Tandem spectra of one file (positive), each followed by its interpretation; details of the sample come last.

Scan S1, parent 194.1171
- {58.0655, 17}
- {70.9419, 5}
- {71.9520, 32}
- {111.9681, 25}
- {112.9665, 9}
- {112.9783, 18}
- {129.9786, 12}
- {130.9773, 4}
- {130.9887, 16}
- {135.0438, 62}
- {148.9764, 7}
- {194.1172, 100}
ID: C11H16NO2+; most likely C11H16NO2 as [M]+. No structure assigned. RT 5.8 min.

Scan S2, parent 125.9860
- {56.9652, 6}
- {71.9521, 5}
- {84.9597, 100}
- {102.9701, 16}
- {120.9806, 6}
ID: Reads as calcium adduct ion (CaC3H4NO2+). Confidence 0.65. RT 5.9 min.

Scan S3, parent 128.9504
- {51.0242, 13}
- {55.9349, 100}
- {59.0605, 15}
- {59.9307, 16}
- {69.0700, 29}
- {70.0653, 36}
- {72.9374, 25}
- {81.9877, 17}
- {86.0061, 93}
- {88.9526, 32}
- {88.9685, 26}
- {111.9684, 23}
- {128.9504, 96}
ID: Reads as iron adduct ion (FeC2H3NO2+). A better scan would help confirm this. Confidence 0.95. RT 5.9 min.

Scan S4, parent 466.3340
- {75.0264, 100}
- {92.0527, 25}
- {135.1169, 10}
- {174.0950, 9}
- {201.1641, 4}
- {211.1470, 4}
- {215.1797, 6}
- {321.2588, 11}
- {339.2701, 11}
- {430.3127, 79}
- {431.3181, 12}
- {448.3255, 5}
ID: [M+H]+ of C27H47NO3S; a weak lead is CSCCNC(=O)CCC(C)C1CCC2C3CCC4CC(O)CCC4(C)C3CC(O)C12C or something close to it. Confidence 0.53. RT 5.9 min.
Fragment ions: 75.0264 C3H7S+ | 92.0527 C3H10NS+ | 135.1169 C10H15+ | 174.0950 C8H16NOS+ | 201.1641 C15H21+ | 211.1470 C16H19+ | 215.1797 C16H23+ | 339.2701 C21H39OS+ | 430.3127 C27H44NOS+ | 448.3255 C27H46NO2S+
Ranked candidates for C27H47NO3S [M+H]+: CSCCNC(=O)CCC(C)C1CCC2C3CCC4CC(O)CCC4(C)C3CC(O)C12C (40%) | CSCCNC(=O)CCC(C)C1CCC2C3C(O)CC4CC(O)CCC4(C)C3CCC12C (19%) | other (41%)

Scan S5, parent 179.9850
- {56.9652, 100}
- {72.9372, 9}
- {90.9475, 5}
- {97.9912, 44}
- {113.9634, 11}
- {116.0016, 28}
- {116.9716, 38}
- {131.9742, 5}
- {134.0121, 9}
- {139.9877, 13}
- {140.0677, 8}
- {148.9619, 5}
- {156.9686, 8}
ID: Reads as inorganic or metal-containing ion. Confidence 0.80. RT 6.0 min.

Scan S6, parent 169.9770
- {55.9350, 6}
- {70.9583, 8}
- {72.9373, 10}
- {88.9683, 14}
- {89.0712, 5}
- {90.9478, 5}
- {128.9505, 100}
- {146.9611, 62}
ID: Reads as inorganic or metal-containing ion. Confidence 0.80. RT 6.1 min.

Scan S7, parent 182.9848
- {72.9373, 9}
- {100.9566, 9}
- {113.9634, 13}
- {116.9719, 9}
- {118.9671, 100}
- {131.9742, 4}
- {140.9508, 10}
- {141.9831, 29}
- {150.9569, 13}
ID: Reads as inorganic or metal-containing ion. Confidence 0.80. RT 6.1 min.

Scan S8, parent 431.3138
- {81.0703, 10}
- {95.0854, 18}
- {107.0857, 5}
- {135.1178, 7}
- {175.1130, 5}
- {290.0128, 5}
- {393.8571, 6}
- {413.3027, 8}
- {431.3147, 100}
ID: Tentatively 3beta-hydroxycholest-5-en-7-one-26-oate, CC(CCCC(C)C1CCC2C3C(=O)C=C4CC(O)CCC4(C)C3CCC12C)C(=O)O (C27H42O4, [M+H]+). Likely class: Steroids and steroid derivatives. A better scan would help confirm this. Confidence 0.52. RT 6.2 min.
Fragment ions: 81.0703 C6H9+ | 95.0854 C7H11+ | 107.0857 C8H11+ | 431.3147 C27H43O4+ (precursor)
Ranked candidates for C27H42O4 [M+H]+: 3beta-hydroxycholest-5-en-7-one-26-oate, CC(CCCC(C)C1CCC2C3C(=O)C=C4CC(O)CCC4(C)C3CCC12C)C(=O)O (52%) | CC1CCC(C(C)C2CCC3C4=CC(=O)C5CC(O)CCC5(C)C4CCC32C)OC1O (4%) | CC(CCCC(C)(C)O)C1CCC2C3C(=O)C=C4CC(O)C5OC5C4(C)C3CCC12C (3%) | other (41%)

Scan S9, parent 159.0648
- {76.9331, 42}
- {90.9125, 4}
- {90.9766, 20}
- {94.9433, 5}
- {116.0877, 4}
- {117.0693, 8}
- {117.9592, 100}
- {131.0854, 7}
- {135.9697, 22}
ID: Reads as inorganic or metal-containing ion. A better scan would help confirm this. Confidence 0.78. RT 6.2 min.

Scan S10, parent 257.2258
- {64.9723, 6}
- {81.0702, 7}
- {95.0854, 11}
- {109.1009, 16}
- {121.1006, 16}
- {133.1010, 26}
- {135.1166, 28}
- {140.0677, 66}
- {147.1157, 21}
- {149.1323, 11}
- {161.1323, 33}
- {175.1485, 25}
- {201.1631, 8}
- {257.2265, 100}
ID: The ion is C19H29+. Confidence 1.00. RT 6.2 min.
Fragment ions: 81.0702 C6H9+ | 95.0854 C7H11+ | 109.1009 C8H13+ | 121.1006 C9H13+ | 133.1010 C10H13+ | 135.1166 C10H15+ | 147.1157 C11H15+ | 149.1323 C11H17+ | 161.1323 C12H17+ | 175.1485 C13H19+ | 201.1631 C15H21+ | 257.2265 C19H29+ (precursor)
Ranked candidates: Androstane-3,17-diol, CC12CCC3C(CCC4CC(O)CCC43C)C1CCC2O as [M+H-2H2O]+ (30%) | Androstenol, CC12C=CCC1C1CCC3CC(O)CCC3(C)C1CC2 as [M+H-H2O]+ (11%) | CC12CCCC=C1CCC1C2CCC2(C)C(O)CCC12 as [M+H-H2O]+ (9%) | CC12CCCCC1=CCC1C2=CCC2(C)CCCC12 as [M+H]+ (4%) | other (46%)

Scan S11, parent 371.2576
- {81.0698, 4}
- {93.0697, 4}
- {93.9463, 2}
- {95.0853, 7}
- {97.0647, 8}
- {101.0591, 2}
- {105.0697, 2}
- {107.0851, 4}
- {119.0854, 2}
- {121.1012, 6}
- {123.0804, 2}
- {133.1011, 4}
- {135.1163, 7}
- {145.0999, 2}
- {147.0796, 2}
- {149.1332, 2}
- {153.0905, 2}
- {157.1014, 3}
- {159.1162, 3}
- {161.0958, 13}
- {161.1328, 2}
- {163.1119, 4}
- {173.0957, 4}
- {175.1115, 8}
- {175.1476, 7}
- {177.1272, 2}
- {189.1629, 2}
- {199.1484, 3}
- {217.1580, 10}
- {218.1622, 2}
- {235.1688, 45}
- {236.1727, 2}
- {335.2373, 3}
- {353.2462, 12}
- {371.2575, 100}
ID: [M+H]+ of C24H34O3, probably 3-oxochola-4,6-dien-24-oate, CC(CCC(=O)O)C1CCC2C3C=CC4=CC(=O)CCC4(C)C3CCC12C. Likely class: Steroids and steroid derivatives. Confidence 0.85. RT 6.2 min.
Fragment ions: 81.0698 C6H9+ | 93.0697 C7H9+ | 95.0853 C7H11+ | 97.0647 C6H9O+ | 101.0591 C5H9O2+ (piece *C(C)CCC(=O)O) | 105.0697 C8H9+ | 107.0851 C8H11+ | 119.0854 C9H11+ | 121.1012 C9H13+ | 123.0804 C8H11O+ | 133.1011 C10H13+ | 135.1163 C10H15+ | 147.0796 C10H11O+ | 149.1332 C11H17+ | 153.0905 C9H13O2+ | 157.1014 C12H13+ | 159.1162 C12H15+ | 161.0958 C11H13O+ | 161.1328 C12H17+ | 163.1119 C11H15O+ | 173.0957 C12H13O+ | 175.1115 C12H15O+ | 175.1476 C13H19+ | 177.1272 C12H17O+ | 189.1629 C14H21+ | 199.1484 C15H19+ | 217.1580 C15H21O+ | 235.1688 C15H23O2+ | 335.2373 C24H31O+ | 353.2462 C24H33O2+ | 371.2575 C24H35O3+ (precursor)
Ranked candidates for C24H34O3 [M+H]+: 3-oxochola-4,6-dien-24-oate, CC(CCC(=O)O)C1CCC2C3C=CC4=CC(=O)CCC4(C)C3CCC12C (85%) | C=CCC1CC2=CC(=O)CCC2(C)C2CCC3(C)C(CC(=O)O)CCC3C12 (3%) | other (12%)

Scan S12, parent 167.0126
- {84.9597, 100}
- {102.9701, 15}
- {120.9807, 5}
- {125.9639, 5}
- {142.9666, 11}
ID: Reads as inorganic or metal-containing ion. Confidence 0.80. RT 6.2 min.

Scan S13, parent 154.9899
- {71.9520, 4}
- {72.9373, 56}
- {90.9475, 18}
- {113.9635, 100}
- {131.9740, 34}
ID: Reads as inorganic or metal-containing ion. Confidence 0.80. RT 6.2 min.

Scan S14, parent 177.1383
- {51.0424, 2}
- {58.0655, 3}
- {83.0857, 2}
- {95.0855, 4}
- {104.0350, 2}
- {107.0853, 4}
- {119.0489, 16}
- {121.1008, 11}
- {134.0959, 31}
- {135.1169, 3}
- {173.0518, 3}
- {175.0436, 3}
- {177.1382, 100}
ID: C11H17N2+; most likely C11H16N2 as [M+H]+. No structure assigned. Confidence 0.82. RT 6.3 min.
Fragment ions: 58.0655 C3H8N+ | 83.0857 C6H11+ | 95.0855 C7H11+ | 107.0853 C8H11+ | 121.1008 C9H13+ | 134.0959 C9H12N+ | 135.1169 C10H15+ | 177.1382 C11H17N2+ (precursor)
Ranked candidates for C11H16N2 [M+H]+: 1-(3-Methylphenyl)piperazine, Cc1cccc(N2CCNCC2)c1 (19%) | 1-(4-methylphenyl)piperazine, Cc1ccc(N2CCNCC2)cc1 (5%) | Ortho-Methylphenylpiperazine, Cc1ccccc1N1CCNCC1 (3%) | 1-methyl-3-phenylpiperazine, CN1CCNC(c2ccccc2)C1 (3%) | other (70%)

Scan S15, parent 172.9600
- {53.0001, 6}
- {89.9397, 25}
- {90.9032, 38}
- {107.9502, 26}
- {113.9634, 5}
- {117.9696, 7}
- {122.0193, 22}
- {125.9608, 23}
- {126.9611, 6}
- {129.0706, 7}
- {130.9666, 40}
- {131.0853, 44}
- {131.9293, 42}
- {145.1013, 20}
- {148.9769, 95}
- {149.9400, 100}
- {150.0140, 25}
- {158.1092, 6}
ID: Reads as inorganic or metal-containing ion. Confidence 0.80. RT 6.3 min.

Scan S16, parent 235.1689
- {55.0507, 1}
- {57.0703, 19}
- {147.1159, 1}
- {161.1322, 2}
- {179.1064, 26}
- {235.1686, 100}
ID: [M+H]+ of C15H22O2, probably 3,5-Ditert-butyl-4-hydroxybenzaldehyde, CC(C)(C)c1cc(C=O)cc(C(C)(C)C)c1O. Confidence 0.88. RT 6.3 min.
Fragment ions: 57.0703 C4H9+ (piece *C(C)(C)C) | 147.1159 C11H15+ | 161.1322 C12H17+ | 179.1064 C11H15O2+ (piece *c1cc(C=O)cc(C(C)(C)C)c1O) | 235.1686 C15H23O2+ (precursor)
Ranked candidates for C15H22O2 [M+H]+: 3,5-Ditert-butyl-4-hydroxybenzaldehyde, CC(C)(C)c1cc(C=O)cc(C(C)(C)C)c1O (88%) | 3,5-Di-tert-butylsalicylaldehyde, CC(C)(C)c1cc(C=O)c(O)c(C(C)(C)C)c1 (6%) | other (6%)

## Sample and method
Organism: Rattus
Instrument: Q Exactive
Preparation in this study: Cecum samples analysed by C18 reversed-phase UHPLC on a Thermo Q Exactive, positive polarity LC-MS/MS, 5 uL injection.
Material: cecum
Method: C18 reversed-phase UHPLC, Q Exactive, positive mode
Project: SEED - Rat Cecum
MassIVE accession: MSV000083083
